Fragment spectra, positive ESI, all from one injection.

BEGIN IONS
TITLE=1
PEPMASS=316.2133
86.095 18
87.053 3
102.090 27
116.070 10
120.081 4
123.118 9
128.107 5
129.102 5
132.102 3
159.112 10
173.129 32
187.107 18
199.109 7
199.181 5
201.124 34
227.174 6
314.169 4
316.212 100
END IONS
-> Best ion formula, uncertain: C16H30NO5+. This scan alone may not settle the call. RT 2.2 min.

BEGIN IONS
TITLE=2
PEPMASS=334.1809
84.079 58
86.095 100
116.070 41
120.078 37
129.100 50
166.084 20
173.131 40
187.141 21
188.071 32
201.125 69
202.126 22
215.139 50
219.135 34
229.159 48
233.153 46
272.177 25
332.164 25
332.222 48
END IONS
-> Best ion formula, uncertain: C14H28N3O4S+. This scan alone may not settle the call. RT 2.3 min.
Peak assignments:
86.095: C5H12N+
116.070: C5H10NO2+
201.125: C12H15N3+•
215.139: C10H19N2O3+
219.135: C12H17N3O+•
272.177: C13H26N3OS+ loss of CH2O3

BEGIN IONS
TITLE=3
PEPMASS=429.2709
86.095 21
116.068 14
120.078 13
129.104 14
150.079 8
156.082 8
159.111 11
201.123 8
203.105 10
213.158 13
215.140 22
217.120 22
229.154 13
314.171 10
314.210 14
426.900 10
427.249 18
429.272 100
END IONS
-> Composition C20H37N4O6+; not identified further. This scan alone may not settle the call. RT 2.3 min.
Peak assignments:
150.079: C8H10N2O+•
201.123: C9H17N2O3+
203.105: C13H15O2+
213.158: C11H21N2O2+
215.140: C13H17N3+•
217.120: C12H15N3O+•
229.154: C11H21N2O3+
314.210: C18H26N4O+•
429.272: C20H37N4O6+ precursor

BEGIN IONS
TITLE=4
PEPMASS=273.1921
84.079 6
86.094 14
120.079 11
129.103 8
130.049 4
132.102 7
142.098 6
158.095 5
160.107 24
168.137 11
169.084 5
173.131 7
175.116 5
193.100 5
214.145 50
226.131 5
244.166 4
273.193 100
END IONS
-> Low-mass fragments fit 130.049 C5H8NO3+, 129.103 C6H13N2O+. No formula scored well. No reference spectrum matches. RT 2.2 min.

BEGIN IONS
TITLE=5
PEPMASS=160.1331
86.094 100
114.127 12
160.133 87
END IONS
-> Composition C8H18NO2+; not identified further. This scan alone may not settle the call. Much of the strong signal is not assigned to this ion. RT 2.2 min.

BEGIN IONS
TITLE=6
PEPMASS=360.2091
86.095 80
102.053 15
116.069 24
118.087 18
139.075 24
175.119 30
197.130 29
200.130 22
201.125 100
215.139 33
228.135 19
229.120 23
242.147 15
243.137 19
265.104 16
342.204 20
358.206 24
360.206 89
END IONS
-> Low-mass fragments fit 118.087 C5H12NO2+, 116.069 C5H10NO2+. No formula scored well. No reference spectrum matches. RT 2.2 min.

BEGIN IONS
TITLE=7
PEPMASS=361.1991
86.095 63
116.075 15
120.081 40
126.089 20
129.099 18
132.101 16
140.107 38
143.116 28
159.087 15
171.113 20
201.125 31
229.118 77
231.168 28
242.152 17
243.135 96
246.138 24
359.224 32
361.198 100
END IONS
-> Low-mass fragments fit 120.081 C8H10N+. Possible markers: 120.081 (phenylalanine immonium). No formula scored well. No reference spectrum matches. RT 2.3 min.

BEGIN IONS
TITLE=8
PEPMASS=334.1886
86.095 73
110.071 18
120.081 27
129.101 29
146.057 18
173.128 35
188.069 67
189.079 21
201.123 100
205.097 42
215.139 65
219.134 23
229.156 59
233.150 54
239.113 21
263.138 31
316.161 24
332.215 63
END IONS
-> Low-mass fragments fit 120.081 C8H10N+. Possible markers: 120.081 (phenylalanine immonium). No formula scored well. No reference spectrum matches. RT 2.3 min.

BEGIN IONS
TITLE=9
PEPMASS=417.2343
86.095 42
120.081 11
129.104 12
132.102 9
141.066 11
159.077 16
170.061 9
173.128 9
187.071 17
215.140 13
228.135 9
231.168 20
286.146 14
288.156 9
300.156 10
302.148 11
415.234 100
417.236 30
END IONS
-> Best ion formula, uncertain: C18H33N4O7+. This scan alone may not settle the call. RT 2.3 min.

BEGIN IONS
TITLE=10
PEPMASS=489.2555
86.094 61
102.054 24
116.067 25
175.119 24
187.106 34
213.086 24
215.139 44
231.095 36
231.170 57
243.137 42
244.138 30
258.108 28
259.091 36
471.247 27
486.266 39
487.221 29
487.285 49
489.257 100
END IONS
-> Best ion formula, uncertain: C21H37N4O9+. RT 2.3 min.

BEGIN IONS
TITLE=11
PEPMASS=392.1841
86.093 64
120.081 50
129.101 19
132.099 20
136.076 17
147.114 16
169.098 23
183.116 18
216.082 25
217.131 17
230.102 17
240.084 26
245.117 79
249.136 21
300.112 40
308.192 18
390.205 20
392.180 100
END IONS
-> Low-mass fragments fit 136.076 C8H10NO+, 120.081 C8H10N+. Possible markers: 136.076 (tyrosine immonium), 120.081 (phenylalanine immonium). No formula scored well. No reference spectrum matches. RT 2.3 min.

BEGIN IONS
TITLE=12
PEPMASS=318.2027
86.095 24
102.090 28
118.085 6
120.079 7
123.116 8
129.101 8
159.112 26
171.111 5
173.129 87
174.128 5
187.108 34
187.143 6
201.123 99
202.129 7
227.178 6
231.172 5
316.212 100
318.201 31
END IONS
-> Composition C14H28N3O5+; not identified further. This scan alone may not settle the call. RT 2.2 min.

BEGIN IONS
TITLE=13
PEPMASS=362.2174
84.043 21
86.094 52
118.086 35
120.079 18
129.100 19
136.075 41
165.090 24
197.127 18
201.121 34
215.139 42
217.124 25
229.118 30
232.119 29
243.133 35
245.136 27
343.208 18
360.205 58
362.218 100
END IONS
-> Low-mass fragments fit 118.086 C5H12NO2+. No formula scored well. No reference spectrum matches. RT 2.2 min.

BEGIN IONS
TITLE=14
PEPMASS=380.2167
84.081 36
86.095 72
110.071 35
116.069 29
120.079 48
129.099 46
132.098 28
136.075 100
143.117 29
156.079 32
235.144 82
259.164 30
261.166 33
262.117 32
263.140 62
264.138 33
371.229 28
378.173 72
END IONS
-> Low-mass fragments fit 116.069 C5H10NO2+, 84.081 C5H10N+. Possible markers: 84.081 (lysine or pipecolate immonium). No formula scored well. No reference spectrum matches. RT 2.3 min.

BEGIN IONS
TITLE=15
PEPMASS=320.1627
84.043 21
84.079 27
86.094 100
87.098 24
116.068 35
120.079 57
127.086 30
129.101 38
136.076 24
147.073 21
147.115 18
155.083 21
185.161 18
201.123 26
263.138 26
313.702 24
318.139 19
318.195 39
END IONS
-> Best ion formula, uncertain: C16H22N3O4+. This scan alone may not settle the call. RT 2.3 min.

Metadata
Organism: Mus musculus
Acquired on: maXis
Health: NASH, obesity, CD8KO
Extract: ethanol-water (9:1)
Material: feces
Genotype: Cd8a knockout
Method: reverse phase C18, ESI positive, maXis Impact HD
Antibiotics: none
Strain: C57Bl/6
Time: 6 months
Treatment: high-fat diet
Project: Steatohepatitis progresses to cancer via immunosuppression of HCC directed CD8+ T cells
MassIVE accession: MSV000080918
